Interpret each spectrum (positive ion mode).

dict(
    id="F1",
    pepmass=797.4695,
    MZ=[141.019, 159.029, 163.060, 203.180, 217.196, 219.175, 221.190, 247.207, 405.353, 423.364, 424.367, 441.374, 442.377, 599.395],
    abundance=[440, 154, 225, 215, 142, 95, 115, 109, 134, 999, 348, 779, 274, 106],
    assignment=["C6H5O4+", "C6H7O5+", "C6H11O5+", "C15H23+", "C16H25+", "C15H23O+", "C15H25O+", "C17H27O+", "C30H45+", "C30H47O+", "", "C30H49O2+", "", "C36H55O7+"]
)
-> [M+H]+ of C42H68O14; a weak lead is Soyasaponin III, CC1(C)CC(O)C2(C)CCC3(C)C(=CCC4C5(C)CCC(OC6OC(C(=O)O)C(O)C(O)C6OC6OC(CO)C(O)C(O)C6O)C(C)(CO)C5CCC43C)C2C1 or something close to it. Likely class: Prenol lipids. RT = 354 s.
Possible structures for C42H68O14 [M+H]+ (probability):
  Soyasaponin III, CC1(C)CC(O)C2(C)CCC3(C)C(=CCC4C5(C)CCC(OC6OC(C(=O)O)C(O)C(O)C6OC6OC(CO)C(O)C(O)C6O)C(C)(CO)C5CCC43C)C2C1, p=69%
  CC1(C)CC2C3=CCC4C5(C)CCC(OC6OC(C(=O)O)C(O)C(O)C6OC6OC(CO)C(O)C(O)C6O)C(C)(CO)C5CCC4(C)C3(C)CCC2(C)CC1O, p=7%
  not listed, p=24%

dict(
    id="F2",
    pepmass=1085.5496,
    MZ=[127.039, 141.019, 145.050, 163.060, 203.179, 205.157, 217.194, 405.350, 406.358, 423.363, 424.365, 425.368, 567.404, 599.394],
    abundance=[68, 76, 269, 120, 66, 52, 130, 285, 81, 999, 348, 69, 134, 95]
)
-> Best ion formula, uncertain: C54H83O22+. What was isolated is the M+2 isotope of that ion. RT = 361 s

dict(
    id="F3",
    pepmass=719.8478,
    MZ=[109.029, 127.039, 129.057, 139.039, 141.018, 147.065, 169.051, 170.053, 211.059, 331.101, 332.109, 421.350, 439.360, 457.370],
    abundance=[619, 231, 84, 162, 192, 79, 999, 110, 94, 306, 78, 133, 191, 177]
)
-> Low-mass fragments fit 139.039 C7H7O3+, 127.039 C6H7O3+, 109.029 C6H5O2+. RT = 327 s

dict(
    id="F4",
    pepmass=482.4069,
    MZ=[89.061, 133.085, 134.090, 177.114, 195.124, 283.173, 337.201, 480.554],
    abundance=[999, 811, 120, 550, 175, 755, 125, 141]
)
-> The ion is C25H56NO7+. A better scan would help confirm this. RT = 490 s

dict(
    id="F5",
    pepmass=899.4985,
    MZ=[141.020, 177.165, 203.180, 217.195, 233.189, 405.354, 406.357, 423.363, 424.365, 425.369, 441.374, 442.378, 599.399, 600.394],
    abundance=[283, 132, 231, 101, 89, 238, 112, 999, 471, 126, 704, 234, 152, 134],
    assignment=["C6H5O4+", "C13H21+", "C15H23+", "C16H25+", "", "C30H45+", "", "C30H47O+", "", "", "C30H49O2+", "", "", ""]
)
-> [M+H]+ of C46H74O17; a weak lead is CC1(C)CC(O)C2(C)CCC3(C)C(=CCC4C5(C)CCC(OC6OC(C(=O)O)C(O)C(O)C6OC6OCC(O)C(O)C6OC6OCC(O)C(O)C6O)C(C)(CO)C5CCC43C)C2C1 or something close to it. RT = 352 s.
Possible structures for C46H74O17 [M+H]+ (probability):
  CC1(C)CC(O)C2(C)CCC3(C)C(=CCC4C5(C)CCC(OC6OC(C(=O)O)C(O)C(O)C6OC6OCC(O)C(O)C6OC6OCC(O)C(O)C6O)C(C)(CO)C5CCC43C)C2C1, p=25%
  not listed, p=75%

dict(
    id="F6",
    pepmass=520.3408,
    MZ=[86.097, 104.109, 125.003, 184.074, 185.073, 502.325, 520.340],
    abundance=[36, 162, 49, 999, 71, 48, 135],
    assignment=["", "", "", "C5H15NO4P+", "", "", "C26H51NO7P+ precursor"]
)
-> C26H51NO7P+; most likely C26H50NO7P as [M+H]+. No structure assigned. Likely class: Glycerophospholipids. RT = 410 s

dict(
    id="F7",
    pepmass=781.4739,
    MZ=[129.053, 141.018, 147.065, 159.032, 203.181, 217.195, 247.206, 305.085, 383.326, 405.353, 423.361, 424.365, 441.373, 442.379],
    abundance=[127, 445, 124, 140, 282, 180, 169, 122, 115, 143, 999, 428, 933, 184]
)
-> Low-mass fragments fit 141.018 C6H5O4+. RT = 347 s

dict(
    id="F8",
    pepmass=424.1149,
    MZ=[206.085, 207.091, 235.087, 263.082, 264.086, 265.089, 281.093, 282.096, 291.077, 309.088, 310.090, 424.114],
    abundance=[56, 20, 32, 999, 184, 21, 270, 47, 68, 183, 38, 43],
    assignment=["", "", "", "C16H11N2O2+", "", "", "C16H13N2O3+", "", "C17H11N2O3+", "C17H13N2O4+", "", "C21H18N3O7+ precursor"]
)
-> C21H18N3O7+; most likely C21H17N3O7 as [M+H]+. No structure assigned. RT = 285 s.
Possible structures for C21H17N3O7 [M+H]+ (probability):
  O=C(O)CC(NC(=O)c1cc2c([nH]c3ccccc32)c(-c2ccc(CO)o2)n1)C(=O)O (in silico), p=17%
  not listed, p=83%

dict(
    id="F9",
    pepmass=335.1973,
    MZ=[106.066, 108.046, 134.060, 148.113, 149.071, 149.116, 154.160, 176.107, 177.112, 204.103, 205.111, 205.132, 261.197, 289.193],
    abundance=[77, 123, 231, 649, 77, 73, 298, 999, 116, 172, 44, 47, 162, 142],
    assignment=["C7H8N+", "C6H6NO+", "C8H8NO+", "C10H14N+", "C8H9N2O+", "", "C10H20N+", "C11H14NO+", "", "C12H14NO2+", "", "", "C16H25N2O+ (C2H2O3 lost)", "C17H25N2O2+ (CH2O2 lost)"]
)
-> C18H27N2O4+; most likely C18H26N2O4 as [M+H]+. No structure assigned. Likely class: Carboxylic acids and derivatives. RT = 359 s

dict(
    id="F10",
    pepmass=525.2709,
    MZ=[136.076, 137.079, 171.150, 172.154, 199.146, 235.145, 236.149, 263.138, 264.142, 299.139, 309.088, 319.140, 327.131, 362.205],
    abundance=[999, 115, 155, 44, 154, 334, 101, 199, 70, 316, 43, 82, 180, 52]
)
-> Low-mass fragments fit 171.150 C9H19N2O+, 136.076 C8H10NO+. Possible markers: 136.076 (tyrosine immonium). RT = 312 s

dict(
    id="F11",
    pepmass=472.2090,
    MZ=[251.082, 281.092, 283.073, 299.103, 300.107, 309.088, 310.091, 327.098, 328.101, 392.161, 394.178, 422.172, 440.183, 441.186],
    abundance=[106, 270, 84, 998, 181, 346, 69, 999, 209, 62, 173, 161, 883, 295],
    assignment=["C15H11N2O2+", "", "C15H11N2O4+", "C16H15N2O4+", "", "C17H13N2O4+", "", "C17H15N2O5+", "", "C22H22N3O4+ (C2H8O3 lost)", "C22H24N3O4+ (C2H6O3 lost)", "C23H24N3O5+ (CH6O2 lost)", "C23H26N3O6+ (CH4O lost)", ""]
)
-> C24H30N3O7+; most likely C24H29N3O7 as [M+H]+. No structure assigned. RT = 328 s

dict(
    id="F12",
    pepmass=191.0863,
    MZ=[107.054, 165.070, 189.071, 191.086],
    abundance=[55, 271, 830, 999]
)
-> Best ion formula, uncertain: C15H11+. RT = 417 s

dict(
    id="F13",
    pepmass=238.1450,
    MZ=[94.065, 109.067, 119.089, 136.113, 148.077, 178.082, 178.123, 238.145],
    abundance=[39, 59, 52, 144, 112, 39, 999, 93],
    assignment=["", "", "", "C9H14N+", "C9H10NO+ (C4H10O2 lost)", "", "C11H16NO+ (C2H4O2 lost)", "C13H20NO3+ precursor"]
)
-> C13H20NO3+; most likely C13H19NO3 as [M+H]+. No structure assigned. RT = 330 s

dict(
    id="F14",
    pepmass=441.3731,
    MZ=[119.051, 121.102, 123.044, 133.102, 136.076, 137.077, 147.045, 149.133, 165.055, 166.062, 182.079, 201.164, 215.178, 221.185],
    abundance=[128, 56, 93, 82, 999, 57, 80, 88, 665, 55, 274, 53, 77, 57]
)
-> The ion is C30H49O2+. A better scan would help confirm this. Some main peaks are unassigned, so the spectrum may be mixed. RT = 469 s

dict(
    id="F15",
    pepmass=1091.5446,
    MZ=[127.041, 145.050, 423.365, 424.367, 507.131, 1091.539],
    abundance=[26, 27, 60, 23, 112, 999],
    assignment=["", "C6H9O4+", "C30H47O+", "", "C27H23O10+", "C54H84NaO21+ precursor"]
)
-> [M+Na]+ of C54H84O21; a weak lead is Soyasaponin bg, CC1=C(O)C(=O)CC(OC2CC(C)(C)CC3C4=CCC5C6(C)CCC(OC7OC(C(=O)O)C(O)C(O)C7OC7OC(CO)C(O)C(O)C7OC7OC(C)C(O)C(O)C7O)C(C)(CO)C6CCC5(C)C4(C)CCC23C)O1 or something close to it. Likely class: Prenol lipids. A better scan would help confirm this. RT = 366 s.
Possible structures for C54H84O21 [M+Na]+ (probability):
  Soyasaponin bg, CC1=C(O)C(=O)CC(OC2CC(C)(C)CC3C4=CCC5C6(C)CCC(OC7OC(C(=O)O)C(O)C(O)C7OC7OC(CO)C(O)C(O)C7OC7OC(C)C(O)C(O)C7O)C(C)(CO)C6CCC5(C)C4(C)CCC23C)O1, p=69%
  not listed, p=31%

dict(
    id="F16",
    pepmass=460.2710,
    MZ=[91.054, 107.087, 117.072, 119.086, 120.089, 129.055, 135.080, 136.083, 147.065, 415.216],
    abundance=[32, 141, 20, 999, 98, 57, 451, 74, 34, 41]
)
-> Low-mass fragments fit 129.055 C6H9O3+, 119.086 C9H11+. RT = 379 s

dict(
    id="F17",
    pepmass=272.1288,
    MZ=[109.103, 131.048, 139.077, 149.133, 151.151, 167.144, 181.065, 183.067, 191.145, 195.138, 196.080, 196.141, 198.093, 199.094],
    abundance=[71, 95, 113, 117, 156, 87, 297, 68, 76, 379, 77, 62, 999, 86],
    assignment=["", "", "", "", "", "", "C13H9O+ (C3H9NO2 lost)", "", "", "", "", "", "C13H12NO+ (C3H6O2 lost)", ""]
)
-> C16H18NO3+; most likely C16H17NO3 as [M+H]+. No structure assigned. RT = 331 s

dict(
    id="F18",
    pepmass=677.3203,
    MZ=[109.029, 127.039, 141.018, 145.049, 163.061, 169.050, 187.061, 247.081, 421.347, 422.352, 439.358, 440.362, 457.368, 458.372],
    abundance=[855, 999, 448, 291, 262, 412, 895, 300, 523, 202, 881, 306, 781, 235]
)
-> Low-mass fragments fit 169.050 C8H9O4+, 127.039 C6H7O3+, 109.029 C6H5O2+. RT = 287 s

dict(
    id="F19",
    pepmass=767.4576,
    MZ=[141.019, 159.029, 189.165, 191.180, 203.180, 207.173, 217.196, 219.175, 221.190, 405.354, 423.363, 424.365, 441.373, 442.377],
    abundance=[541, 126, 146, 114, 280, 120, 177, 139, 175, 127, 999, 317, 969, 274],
    assignment=["C6H5O4+", "C6H7O5+", "C14H21+", "C14H23+", "C15H23+", "", "C16H25+", "C15H23O+", "C15H25O+", "C30H45+", "C30H47O+", "", "C30H49O2+", ""]
)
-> [M+H]+ of C41H66O13; probably Soyasaponin IV, CC1(C)CC(O)C2(C)CCC3(C)C(=CCC4C5(C)CCC(OC6OC(C(=O)O)C(O)C(O)C6OC6OCC(O)C(O)C6O)C(C)(CO)C5CCC43C)C2C1 or a near isomer. RT = 359 s.
Possible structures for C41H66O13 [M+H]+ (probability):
  Soyasaponin IV, CC1(C)CC(O)C2(C)CCC3(C)C(=CCC4C5(C)CCC(OC6OC(C(=O)O)C(O)C(O)C6OC6OCC(O)C(O)C6O)C(C)(CO)C5CCC43C)C2C1, p=31%
  CC1(C)CC(O)C2(C)CCC3(C)C(=CCC4C5(C)CCC(OC6OC(C(=O)O)C(O)C(O)C6OC6OC(CO)C(O)C6O)C(C)(CO)C5CCC43C)C2C1, p=5%
  not listed, p=64%

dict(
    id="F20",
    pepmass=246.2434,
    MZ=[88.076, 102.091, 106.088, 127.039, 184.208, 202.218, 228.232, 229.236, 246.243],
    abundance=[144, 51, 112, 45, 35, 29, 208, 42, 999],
    assignment=["C4H10NO+", "C5H12NO+", "", "", "", "", "C14H30NO+ (H2O lost)", "", "C14H32NO2+ precursor"]
)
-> The ion is C14H32NO2+. A better scan would help confirm this. RT = 303 s.
Possible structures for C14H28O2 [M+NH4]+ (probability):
  Myristic acid, CCCCCCCCCCCCCC(=O)O, p=27%
  not listed, p=73%

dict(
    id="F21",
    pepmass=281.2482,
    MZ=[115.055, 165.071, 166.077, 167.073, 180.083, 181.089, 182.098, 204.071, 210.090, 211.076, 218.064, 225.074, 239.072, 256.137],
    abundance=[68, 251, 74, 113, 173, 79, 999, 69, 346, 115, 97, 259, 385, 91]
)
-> The ion is C18H33O2+. A better scan would help confirm this. Some main peaks are unassigned, so the spectrum may be mixed. RT = 396 s

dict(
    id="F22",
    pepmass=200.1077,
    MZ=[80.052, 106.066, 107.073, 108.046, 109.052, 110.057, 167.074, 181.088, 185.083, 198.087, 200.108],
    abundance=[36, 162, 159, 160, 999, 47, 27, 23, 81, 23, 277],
    assignment=["", "C7H8N+ (C6H6O lost)", "C7H9N+•", "C6H6NO+ (C7H8 lost)", "C6H7NO+•", "", "", "", "", "", "C13H14NO+ precursor"]
)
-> [M+H]+ of C13H13NO; a weak lead is 3-(4-methylanilino)phenol, Cc1ccc(Nc2cccc(O)c2)cc1 or something close to it. Likely class: Benzene and substituted derivatives. RT = 336 s

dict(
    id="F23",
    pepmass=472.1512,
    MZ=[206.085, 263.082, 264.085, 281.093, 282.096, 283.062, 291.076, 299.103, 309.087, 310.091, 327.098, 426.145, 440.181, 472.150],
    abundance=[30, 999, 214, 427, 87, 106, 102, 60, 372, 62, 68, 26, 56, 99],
    assignment=["", "C16H11N2O2+", "", "C16H13N2O3+", "", "", "", "C16H15N2O4+", "C17H13N2O4+", "", "C17H15N2O5+", "", "", "C26H22N3O6+ precursor"]
)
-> C26H22N3O6+; most likely C26H21N3O6 as [M+H]+. No structure assigned. RT = 317 s.
Possible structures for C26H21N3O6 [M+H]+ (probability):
  O=C(NC(Cc1ccc(O)cc1)C(=O)O)c1cc2c([nH]c3ccccc32)c(-c2ccc(CO)o2)n1 (in silico), p=21%
  not listed, p=79%

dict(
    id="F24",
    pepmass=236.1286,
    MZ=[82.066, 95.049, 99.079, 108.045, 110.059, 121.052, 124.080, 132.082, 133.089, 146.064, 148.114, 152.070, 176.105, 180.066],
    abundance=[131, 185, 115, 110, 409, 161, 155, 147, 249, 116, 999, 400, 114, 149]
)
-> Best ion formula, uncertain: C13H18NO3+. Another ion of the same compound would help confirm this. RT = 289 s

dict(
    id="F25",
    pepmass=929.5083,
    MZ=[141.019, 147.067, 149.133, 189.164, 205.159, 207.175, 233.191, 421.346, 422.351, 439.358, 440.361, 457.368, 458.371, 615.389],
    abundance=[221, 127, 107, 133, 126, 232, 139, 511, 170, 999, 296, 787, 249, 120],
    assignment=["C6H5O4+", "C6H11O4+", "C11H17+", "C14H21+", "C14H21O+", "C14H23O+", "C16H25O+", "C30H45O+", "", "C30H47O2+", "", "C30H49O3+", "", "C36H55O8+"]
)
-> C47H77O18+; most likely C47H76O18 as [M+H]+. No structure assigned. Likely class: Prenol lipids. RT = 302 s.
Possible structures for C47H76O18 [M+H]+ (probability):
  CC1OC(OC2C(OC3C(OC4CCC5(C)C(CCC6(C)C5CC=C5C7CC(C)(CO)CC(O)C7(C)CCC56C)C4(C)CO)OC(C(=O)O)C(O)C3O)OCC(O)C2O)C(O)C(O)C1O, p=28%
  CC1OC(OC2C(OC3C(OC4CCC5(C)C(CCC6(C)C5CC=C5C7CC(C)(C)C(O)C(O)C7(C)CCC56C)C4(C)CO)OC(C(=O)O)C(O)C3O)OCC(O)C2O)C(O)C(O)C1O, p=3%
  not listed, p=69%

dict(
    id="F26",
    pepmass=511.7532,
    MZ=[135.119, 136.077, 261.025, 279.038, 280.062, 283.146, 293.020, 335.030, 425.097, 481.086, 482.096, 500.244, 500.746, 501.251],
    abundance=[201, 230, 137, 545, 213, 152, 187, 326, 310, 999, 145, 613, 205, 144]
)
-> Unknown. RT = 348 s

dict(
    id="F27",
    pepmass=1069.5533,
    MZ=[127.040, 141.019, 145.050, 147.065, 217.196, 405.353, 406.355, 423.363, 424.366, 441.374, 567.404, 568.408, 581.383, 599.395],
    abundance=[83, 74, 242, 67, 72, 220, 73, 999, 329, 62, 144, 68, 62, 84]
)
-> Low-mass fragments fit 145.050 C6H9O4+, 141.019 C6H5O4+. RT = 364 s

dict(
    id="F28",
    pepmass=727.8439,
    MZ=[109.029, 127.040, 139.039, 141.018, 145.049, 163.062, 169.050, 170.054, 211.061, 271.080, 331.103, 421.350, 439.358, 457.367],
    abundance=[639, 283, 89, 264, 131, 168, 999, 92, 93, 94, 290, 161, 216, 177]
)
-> Low-mass fragments fit 169.050 C8H9O4+, 139.039 C7H7O3+, 127.040 C6H7O3+, 109.029 C6H5O2+. RT = 324 s

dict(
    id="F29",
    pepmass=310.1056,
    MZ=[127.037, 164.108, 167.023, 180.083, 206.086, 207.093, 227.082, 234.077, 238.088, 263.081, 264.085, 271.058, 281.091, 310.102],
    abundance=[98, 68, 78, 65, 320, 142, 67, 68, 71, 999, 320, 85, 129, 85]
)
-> The ion is C16H17NNaO4+. Another ion of the same compound would help confirm this. Some main peaks are unassigned, so the spectrum may be mixed. RT = 295 s

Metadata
Source given for the study: food metagenome
Instrument: maXis
Material: food and beverage
Method: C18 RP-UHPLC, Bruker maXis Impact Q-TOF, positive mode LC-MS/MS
Extract: ethanol
Study: Global Foodomics dataset 3500
Repository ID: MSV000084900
